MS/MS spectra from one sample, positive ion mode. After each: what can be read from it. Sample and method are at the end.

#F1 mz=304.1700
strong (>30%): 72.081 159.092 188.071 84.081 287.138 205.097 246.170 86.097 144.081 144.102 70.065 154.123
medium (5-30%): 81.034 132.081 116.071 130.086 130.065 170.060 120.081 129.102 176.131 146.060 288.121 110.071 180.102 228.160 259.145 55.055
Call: By mass alone: 86.097 C5H12N+, 84.081 C5H10N+, 72.081 C4H10N+. Often a marker: 86.097 (leucine or isoleucine immonium), 84.081 (lysine or pipecolate immonium); isomers are possible. No confident formula. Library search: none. Retention 2.0 min.

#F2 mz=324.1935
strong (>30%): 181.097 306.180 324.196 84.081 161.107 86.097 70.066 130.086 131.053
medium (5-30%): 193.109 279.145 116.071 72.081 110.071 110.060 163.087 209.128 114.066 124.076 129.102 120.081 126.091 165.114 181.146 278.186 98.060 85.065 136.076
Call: By mass alone: 161.107 C10H13N2+, 86.097 C5H12N+, 84.081 C5H10N+. Often a marker: 86.097 (leucine or isoleucine immonium), 84.081 (lysine or pipecolate immonium); isomers are possible. Candidate ion formulas, none certain: C16H26N3O4+ (score 0.32, explains 94%). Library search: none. Retention 2.0 min.

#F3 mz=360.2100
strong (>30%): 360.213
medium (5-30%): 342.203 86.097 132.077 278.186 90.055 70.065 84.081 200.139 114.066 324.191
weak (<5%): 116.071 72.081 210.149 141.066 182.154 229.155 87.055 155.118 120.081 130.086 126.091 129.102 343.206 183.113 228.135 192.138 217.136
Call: Ion formula probably C16H30N3O6+. Retention 2.1 min.

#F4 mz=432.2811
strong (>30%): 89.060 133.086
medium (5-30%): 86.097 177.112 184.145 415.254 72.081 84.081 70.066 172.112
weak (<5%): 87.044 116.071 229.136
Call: Precursor loses NH3 to 415.254. [M+NH4]+ of C18H38O10, probably Nonaethylene glycol, OCCOCCOCCOCCOCCOCCOCCOCCOCCO. Retention 2.1 min.
Structure candidates for C18H38O10 [M+NH4]+, most likely first: Nonaethylene glycol, OCCOCCOCCOCCOCCOCCOCCOCCOCCO, p=82% | not listed, p=18%

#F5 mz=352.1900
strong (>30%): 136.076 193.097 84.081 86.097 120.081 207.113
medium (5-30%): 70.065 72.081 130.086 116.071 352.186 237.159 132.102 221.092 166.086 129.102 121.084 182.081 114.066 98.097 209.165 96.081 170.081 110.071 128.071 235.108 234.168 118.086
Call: By mass alone: 120.081 C8H10N+, 86.097 C5H12N+, 84.081 C5H10N+. Often a marker: 120.081 (phenylalanine immonium), 86.097 (leucine or isoleucine immonium), 84.081 (lysine or pipecolate immonium); isomers are possible. Candidate ion formulas, none certain: C14H30N3O5S+ (score 0.12, explains 96%). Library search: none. Retention 2.0 min.

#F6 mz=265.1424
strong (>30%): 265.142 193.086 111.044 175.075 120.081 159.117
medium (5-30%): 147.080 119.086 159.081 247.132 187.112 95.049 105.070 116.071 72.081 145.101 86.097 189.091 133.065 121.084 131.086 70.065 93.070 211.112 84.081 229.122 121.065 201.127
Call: Precursor loses H2O to 247.132, 2 H2O to 229.122, 3 H2O to 211.112, C6H10O4 to 119.086. By mass alone: 159.117 C12H15+, 120.081 C8H10N+, 119.086 C9H11+. Often a marker: 120.081 (phenylalanine immonium); isomers are possible. No confident formula. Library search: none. Retention 2.0 min.

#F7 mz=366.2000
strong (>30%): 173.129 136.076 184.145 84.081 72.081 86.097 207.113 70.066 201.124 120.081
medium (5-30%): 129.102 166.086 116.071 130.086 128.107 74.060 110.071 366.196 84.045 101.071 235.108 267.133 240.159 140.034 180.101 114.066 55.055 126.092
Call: Tentatively Thr-Val-Phe, CC(C)C(NC(=O)C(N)C(C)O)C(=O)NC(Cc1ccccc1)C(=O)O or a related isomer (C18H27N3O5, [M+H]+). Likely class: Polypeptides. Retention 2.1 min.
Structure candidates for C18H27N3O5 [M+H]+, most likely first: Thr-Val-Phe, CC(C)C(NC(=O)C(N)C(C)O)C(=O)NC(Cc1ccccc1)C(=O)O, p=56% | Val-Thr-Phe, CC(C)C(N)C(=O)NC(C(=O)NC(Cc1ccccc1)C(=O)O)C(C)O, p=3% | not listed, p=41%

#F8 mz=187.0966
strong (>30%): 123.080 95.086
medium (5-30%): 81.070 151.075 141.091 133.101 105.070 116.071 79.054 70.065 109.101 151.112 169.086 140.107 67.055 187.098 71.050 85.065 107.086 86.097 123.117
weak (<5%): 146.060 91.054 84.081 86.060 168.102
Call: Precursor loses 2 H2O to 151.075, CH2O2 to 141.091, CH2O2 + H2O to 123.080. By mass alone: 116.071 C5H10NO2+, 95.086 C7H11+, 81.070 C6H9+. No confident formula. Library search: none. Retention 2.0 min.

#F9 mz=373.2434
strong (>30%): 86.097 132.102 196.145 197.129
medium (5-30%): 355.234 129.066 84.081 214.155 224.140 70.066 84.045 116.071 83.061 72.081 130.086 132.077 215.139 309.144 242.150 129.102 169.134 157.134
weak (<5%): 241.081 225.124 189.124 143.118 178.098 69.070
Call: Precursor loses H2O to 355.234. Tentatively Gln-Leu-Ile, CCC(C)C(NC(=O)C(CC(C)C)NC(=O)C(N)CCC(N)=O)C(=O)O or a related isomer (C17H32N4O5, [M+H]+). Retention 2.1 min.
Structure candidates for C17H32N4O5 [M+H]+, most likely first: Gln-Ile-Leu, CCC(C)C(NC(=O)C(N)CCC(N)=O)C(=O)NC(CC(C)C)C(=O)O, p=8% | Gln-Leu-Ile, CCC(C)C(NC(=O)C(CC(C)C)NC(=O)C(N)CCC(N)=O)C(=O)O, p=5% | Gln-Leu-Leu, CC(C)CC(NC(=O)C(CC(C)C)NC(=O)C(N)CCC(N)=O)C(=O)O, p=5% | not listed, p=82%

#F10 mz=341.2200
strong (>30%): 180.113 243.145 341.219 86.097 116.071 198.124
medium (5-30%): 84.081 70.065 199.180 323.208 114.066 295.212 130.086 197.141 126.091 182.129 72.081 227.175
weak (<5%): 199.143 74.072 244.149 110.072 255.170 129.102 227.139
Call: By mass alone: 116.071 C5H10NO2+, 86.097 C5H12N+, 84.081 C5H10N+. Often a marker: 86.097 (leucine or isoleucine immonium), 84.081 (lysine or pipecolate immonium); isomers are possible. Candidate ion formulas, none certain: C16H29N4O4+ (score 0.39, explains 95%). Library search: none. Retention 2.1 min.

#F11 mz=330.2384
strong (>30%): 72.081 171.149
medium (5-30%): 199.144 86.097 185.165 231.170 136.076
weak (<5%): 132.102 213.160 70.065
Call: C16H32N3O4+; most likely C16H31N3O4 as [M+H]+. No structure assigned. Retention 2.1 min.
Structure candidates for C16H31N3O4 [M+H]+, most likely first: Val-Val-Leu, CC(C)CC(NC(=O)C(NC(=O)C(N)C(C)C)C(C)C)C(=O)O, p=29% | Val-Val-Ile, CCC(C)C(NC(=O)C(NC(=O)C(N)C(C)C)C(C)C)C(=O)O, p=18% | not listed, p=53%

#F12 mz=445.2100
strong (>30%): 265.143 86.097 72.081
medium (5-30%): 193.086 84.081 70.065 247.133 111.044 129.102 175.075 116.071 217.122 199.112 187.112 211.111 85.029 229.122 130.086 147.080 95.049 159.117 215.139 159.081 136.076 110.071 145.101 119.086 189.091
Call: By mass alone: 86.097 C5H12N+, 84.081 C5H10N+, 72.081 C4H10N+. Often a marker: 86.097 (leucine or isoleucine immonium), 84.081 (lysine or pipecolate immonium); isomers are possible. No confident formula. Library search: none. Retention 2.0 min.

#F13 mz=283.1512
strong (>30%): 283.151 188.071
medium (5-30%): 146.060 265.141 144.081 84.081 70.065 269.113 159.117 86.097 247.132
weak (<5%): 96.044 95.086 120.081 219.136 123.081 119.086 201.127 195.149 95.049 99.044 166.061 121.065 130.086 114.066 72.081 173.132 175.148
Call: Precursor loses H2O to 265.141, CH2O2 + H2O to 219.136. By mass alone: 144.081 C10H10N+, 84.081 C5H10N+, 70.065 C4H8N+. Often a marker: 84.081 (lysine or pipecolate immonium), 70.065 (proline immonium); isomers are possible. No confident formula. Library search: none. Retention 2.0 min.

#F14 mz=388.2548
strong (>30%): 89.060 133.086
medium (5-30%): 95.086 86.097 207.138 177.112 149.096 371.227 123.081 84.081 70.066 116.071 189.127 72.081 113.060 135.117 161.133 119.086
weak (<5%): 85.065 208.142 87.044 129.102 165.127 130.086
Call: Precursor loses NH3 to 371.227. [M+NH4]+ of C16H34O9, probably Octaethylene glycol, OCCOCCOCCOCCOCCOCCOCCOCCO. Likely class: Organooxygen compounds. Retention 2.0 min.
Structure candidates for C16H34O9 [M+NH4]+, most likely first: Octaethylene glycol, OCCOCCOCCOCCOCCOCCOCCOCCO, p=85% | not listed, p=15%

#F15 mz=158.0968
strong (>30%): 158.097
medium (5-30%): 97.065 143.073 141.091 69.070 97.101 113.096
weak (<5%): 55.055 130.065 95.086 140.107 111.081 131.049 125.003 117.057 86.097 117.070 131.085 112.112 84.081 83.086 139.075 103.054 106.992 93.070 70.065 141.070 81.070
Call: Precursor loses C2H4 to 130.065. Ion formula probably C11H12N+. A better scan would help confirm this. Retention 2.0 min.

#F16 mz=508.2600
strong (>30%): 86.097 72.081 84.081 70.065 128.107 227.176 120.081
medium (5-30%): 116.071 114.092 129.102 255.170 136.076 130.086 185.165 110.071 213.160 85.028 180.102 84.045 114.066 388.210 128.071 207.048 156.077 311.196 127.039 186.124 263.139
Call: By mass alone: 86.097 C5H12N+, 84.081 C5H10N+, 72.081 C4H10N+. Often a marker: 86.097 (leucine or isoleucine immonium), 84.081 (lysine or pipecolate immonium); isomers are possible. No confident formula. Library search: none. Retention 2.0 min.

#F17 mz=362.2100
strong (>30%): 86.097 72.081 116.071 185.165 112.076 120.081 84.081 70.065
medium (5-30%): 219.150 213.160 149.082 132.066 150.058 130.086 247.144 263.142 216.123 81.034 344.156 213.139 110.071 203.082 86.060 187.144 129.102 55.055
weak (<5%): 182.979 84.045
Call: By mass alone: 116.071 C5H10NO2+, 86.097 C5H12N+, 72.081 C4H10N+. Often a marker: 86.097 (leucine or isoleucine immonium); isomers are possible. Candidate ion formulas, none certain: C16H32N3O4S+ (score 0.17, explains 93%). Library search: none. Retention 2.0 min.

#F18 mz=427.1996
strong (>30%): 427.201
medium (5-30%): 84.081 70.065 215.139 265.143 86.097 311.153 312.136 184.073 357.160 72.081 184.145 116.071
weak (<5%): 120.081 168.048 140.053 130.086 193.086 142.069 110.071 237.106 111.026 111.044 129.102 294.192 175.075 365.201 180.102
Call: By mass alone: 86.097 C5H12N+, 84.081 C5H10N+, 70.065 C4H8N+. Often a marker: 84.081 (lysine or pipecolate immonium), 70.065 (proline immonium); isomers are possible. Candidate ion formulas, none certain: C19H31N4O5S+ (score 0.10, explains 100%). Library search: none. Retention 2.1 min.

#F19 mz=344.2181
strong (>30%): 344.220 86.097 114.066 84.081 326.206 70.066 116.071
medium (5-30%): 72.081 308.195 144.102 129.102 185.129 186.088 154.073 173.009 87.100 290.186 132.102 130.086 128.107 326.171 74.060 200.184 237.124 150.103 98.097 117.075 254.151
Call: Precursor loses 3 H2O to 290.186. C16H30N3O5+; most likely C16H29N3O5 as [M+H]+. No structure assigned. Retention 2.0 min.

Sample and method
Organism or sample type: Homo sapiens
Mass spectrometer: Q Exactive
Material: feces
Extract: ethanol-water (9:1)
Clinical group: healthy
Method: C18 positive ESI, Q Exactive
Data set: Amerindians UrbanizationGradient
